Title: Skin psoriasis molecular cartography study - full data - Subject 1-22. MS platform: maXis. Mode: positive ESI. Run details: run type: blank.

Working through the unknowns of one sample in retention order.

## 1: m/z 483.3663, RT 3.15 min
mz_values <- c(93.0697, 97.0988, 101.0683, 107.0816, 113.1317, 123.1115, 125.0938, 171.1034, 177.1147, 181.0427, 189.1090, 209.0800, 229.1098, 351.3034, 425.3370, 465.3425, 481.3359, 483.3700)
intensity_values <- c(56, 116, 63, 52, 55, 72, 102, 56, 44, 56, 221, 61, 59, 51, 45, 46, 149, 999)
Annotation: Fragments with one fitting formula: 113.1317 C8H17+, 93.0697 C7H9+.

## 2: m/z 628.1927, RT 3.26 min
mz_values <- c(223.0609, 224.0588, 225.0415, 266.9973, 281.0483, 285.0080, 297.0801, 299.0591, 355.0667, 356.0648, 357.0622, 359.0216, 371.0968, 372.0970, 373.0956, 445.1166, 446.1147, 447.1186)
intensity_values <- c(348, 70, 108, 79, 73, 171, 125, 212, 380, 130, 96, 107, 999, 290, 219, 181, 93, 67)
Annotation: Reads as siloxane background ion.

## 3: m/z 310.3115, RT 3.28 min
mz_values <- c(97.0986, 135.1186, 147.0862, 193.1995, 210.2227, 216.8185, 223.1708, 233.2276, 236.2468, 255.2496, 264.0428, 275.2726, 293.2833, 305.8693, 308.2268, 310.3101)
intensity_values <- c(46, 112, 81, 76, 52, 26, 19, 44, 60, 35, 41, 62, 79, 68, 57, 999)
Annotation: Composition C20H40NO+; not identified further. This scan alone may not settle the call.

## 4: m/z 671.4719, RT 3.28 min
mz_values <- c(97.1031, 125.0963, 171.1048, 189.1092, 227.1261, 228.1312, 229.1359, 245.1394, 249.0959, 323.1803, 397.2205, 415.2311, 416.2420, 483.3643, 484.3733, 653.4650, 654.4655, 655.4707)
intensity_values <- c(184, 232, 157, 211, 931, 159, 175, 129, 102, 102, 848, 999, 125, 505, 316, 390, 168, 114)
label <- c(NA, "C8H13O+", NA, NA, "C12H19O4+", NA, NA, "C12H21O5+", "C10H17O7+", "C25H23+", "C21H33O7+", "C21H35O8+", "C21H36O8+•", "C28H51O6+", NA, "C37H65O9+ (loss of H2O)", NA, NA)
Annotation: Tentative composition C37H67O10+.

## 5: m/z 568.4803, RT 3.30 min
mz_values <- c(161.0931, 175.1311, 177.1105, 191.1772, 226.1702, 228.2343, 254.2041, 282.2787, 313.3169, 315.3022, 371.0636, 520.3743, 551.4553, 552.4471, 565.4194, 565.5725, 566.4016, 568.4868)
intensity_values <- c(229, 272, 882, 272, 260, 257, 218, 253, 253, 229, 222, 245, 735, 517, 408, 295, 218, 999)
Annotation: Precursor loses NH3 to 551.4553.

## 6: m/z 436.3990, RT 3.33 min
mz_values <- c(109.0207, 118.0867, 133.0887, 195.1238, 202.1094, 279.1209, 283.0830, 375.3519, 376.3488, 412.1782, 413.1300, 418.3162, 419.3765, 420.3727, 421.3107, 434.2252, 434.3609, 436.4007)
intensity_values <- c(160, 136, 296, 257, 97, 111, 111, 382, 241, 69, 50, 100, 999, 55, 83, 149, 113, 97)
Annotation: Tentative composition C24H54NO5+.

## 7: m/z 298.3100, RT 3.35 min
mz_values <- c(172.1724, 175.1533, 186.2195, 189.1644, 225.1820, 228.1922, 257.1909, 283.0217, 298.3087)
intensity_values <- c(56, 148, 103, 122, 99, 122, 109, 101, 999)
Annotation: Tentative composition C19H40NO+.

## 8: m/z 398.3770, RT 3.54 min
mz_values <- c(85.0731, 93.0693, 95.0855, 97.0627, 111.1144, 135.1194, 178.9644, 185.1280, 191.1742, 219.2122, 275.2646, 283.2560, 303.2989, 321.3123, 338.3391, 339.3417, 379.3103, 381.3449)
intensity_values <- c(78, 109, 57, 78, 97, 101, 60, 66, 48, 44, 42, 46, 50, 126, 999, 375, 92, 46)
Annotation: Fragments with one fitting formula: 95.0855 C7H11+, 93.0693 C7H9+.
